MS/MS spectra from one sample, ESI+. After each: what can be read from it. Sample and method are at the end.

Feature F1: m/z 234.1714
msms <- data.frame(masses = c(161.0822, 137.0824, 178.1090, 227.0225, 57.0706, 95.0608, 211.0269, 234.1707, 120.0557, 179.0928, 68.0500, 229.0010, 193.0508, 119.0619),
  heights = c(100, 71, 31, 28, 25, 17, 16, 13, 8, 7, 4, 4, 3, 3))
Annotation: Ion C12H20N5+, likely [M+H]+ of C12H19N5; structure open. (p = 0.75). RT = 15.2 min.
Annotated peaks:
  57.0706: C4H9+
  95.0608: C5H7N2+
  120.0557: C6H6N3+
  137.0824: C6H9N4+ loss of C6H11N
  161.0822: C8H9N4+ loss of C4H11N
  178.1090: C8H12N5+ loss of C4H8
  234.1707: precursor

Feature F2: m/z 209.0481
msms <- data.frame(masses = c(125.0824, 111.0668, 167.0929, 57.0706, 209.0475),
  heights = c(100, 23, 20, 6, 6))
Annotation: Small ions: 111.0668 C4H7N4+, 57.0706 C4H9+. RT = 15.2 min

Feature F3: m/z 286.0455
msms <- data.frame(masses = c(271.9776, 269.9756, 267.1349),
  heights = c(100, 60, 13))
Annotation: Reads as inorganic or metal-containing ion. A better scan would help confirm this. (p = 0.78). RT = 15.2 min

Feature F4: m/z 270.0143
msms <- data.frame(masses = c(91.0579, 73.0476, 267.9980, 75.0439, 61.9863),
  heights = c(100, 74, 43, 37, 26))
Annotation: Reads as siloxane background ion. A better scan would help confirm this. (p = 0.93). RT = 15.3 min

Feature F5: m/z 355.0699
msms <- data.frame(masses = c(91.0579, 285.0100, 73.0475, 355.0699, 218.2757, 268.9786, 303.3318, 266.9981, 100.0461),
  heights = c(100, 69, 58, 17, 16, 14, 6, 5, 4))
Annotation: Reads as siloxane background ion. (p = 0.95). RT = 15.3 min

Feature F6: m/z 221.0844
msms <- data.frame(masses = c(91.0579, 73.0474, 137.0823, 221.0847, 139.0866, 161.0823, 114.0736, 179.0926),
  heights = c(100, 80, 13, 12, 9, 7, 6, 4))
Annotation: Reads as metal adduct ion. (p = 0.97). RT = 15.3 min

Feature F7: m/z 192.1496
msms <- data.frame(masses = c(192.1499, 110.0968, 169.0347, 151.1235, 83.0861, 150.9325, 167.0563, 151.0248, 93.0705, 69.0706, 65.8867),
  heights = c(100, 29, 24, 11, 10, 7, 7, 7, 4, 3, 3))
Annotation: Tentative composition C11H18N3+. (p = 0.57). RT = 15.3 min.
Chance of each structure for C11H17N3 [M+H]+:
  2-cyclohexyl-4,6-dimethyl-1,3,5-triazine, Cc1nc(C)nc(C2CCCCC2)n1 0.14
  none of these 0.86
Annotated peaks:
  69.0706: C5H9+
  83.0861: C6H11+
  93.0705: C7H9+ loss of C4H9N3
  110.0968: C7H12N+ loss of C4H6N2
  151.1235: C9H15N2+ loss of C2H3N
  192.1499: precursor

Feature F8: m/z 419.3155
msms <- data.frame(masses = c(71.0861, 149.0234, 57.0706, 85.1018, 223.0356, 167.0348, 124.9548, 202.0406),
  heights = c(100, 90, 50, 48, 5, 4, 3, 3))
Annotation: Ion C26H43O4+, likely [M+H]+ of C26H42O4; structure open. Class: Benzene and substituted derivatives. (p = 0.98). RT = 15.3 min.
Chance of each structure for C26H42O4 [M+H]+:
  Diisononyl phthalate, CC(C)CCCCCCOC(=O)c1ccccc1C(=O)OCCCCCCC(C)C 0.30
  Bis(3,5,5-trimethylhexyl) phthalate, CC(CCOC(=O)c1ccccc1C(=O)OCCC(C)CC(C)(C)C)CC(C)(C)C 0.05
  bis(2,4-dimethylheptyl) benzene-1,2-dicarboxylate, CCCC(C)CC(C)COC(=O)c1ccccc1C(=O)OCC(C)CC(C)CCC 0.03
  none of these 0.62
Annotated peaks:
  57.0706: C4H9+
  71.0861: C5H11+
  85.1018: C6H13+
  149.0234: C8H5O3+

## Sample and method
Source given for the study: environmental samples
Mass spectrometer: Q Exactive HF
Preparation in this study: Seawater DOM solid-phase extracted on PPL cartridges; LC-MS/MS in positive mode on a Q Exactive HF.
Sample metadata: setting: incubation experiment E1; method: LC-MS/MS positive mode, Q Exactive HF; material: seawater dissolved organic matter; extract: PPL solid-phase extraction
Title: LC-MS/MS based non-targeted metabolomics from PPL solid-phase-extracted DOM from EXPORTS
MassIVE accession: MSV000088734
